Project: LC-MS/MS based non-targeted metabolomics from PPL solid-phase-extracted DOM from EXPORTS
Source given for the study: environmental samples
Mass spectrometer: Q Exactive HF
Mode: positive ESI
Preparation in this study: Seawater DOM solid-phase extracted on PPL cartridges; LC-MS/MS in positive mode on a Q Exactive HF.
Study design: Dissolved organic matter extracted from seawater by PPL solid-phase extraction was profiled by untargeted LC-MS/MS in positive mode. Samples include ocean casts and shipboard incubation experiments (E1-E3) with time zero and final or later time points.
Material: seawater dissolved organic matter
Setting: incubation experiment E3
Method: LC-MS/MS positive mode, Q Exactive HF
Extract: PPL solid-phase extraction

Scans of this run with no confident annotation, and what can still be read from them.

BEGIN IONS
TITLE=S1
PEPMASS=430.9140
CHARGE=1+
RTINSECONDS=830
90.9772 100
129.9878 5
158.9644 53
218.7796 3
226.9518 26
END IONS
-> Reads as salt cluster ion (C6H6O12Na7+).

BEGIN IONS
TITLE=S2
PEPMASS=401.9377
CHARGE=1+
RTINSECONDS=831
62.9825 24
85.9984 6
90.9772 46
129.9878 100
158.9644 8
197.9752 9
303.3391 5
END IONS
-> Reads as inorganic or metal-containing ion.

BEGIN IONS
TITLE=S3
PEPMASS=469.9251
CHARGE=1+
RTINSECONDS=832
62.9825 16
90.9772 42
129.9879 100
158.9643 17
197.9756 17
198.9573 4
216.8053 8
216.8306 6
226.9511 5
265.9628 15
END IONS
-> Reads as inorganic or metal-containing ion.

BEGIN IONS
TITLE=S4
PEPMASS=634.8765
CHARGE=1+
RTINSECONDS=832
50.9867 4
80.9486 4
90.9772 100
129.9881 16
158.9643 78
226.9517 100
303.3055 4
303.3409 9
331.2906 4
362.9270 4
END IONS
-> Reads as inorganic or metal-containing ion.

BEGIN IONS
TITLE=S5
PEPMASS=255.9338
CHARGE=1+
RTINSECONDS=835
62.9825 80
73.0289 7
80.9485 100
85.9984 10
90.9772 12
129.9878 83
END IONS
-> Reads as inorganic or metal-containing ion.

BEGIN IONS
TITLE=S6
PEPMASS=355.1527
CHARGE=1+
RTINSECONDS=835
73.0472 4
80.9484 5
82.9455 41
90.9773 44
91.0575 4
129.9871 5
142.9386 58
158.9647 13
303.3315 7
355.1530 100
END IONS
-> Reads as siloxane background ion. This scan alone may not settle the call.

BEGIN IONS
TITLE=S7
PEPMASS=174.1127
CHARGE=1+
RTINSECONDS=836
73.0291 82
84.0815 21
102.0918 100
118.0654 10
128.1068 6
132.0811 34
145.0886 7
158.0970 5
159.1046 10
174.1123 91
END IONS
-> Ion formula probably C8H16NO3+.
Peak formulas, by exact mass: 73.0291: C3H5O2+; 84.0815: C5H10N+ (C3H6O3 lost); 102.0918: C5H12NO+ (C3H4O2 lost); 128.1068: C7H14NO+ (CH2O2 lost); 174.1123: C8H16NO3+ precursor

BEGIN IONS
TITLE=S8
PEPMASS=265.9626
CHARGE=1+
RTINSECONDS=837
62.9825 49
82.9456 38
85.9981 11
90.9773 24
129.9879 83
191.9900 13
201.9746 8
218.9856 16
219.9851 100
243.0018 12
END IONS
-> Reads as inorganic or metal-containing ion.
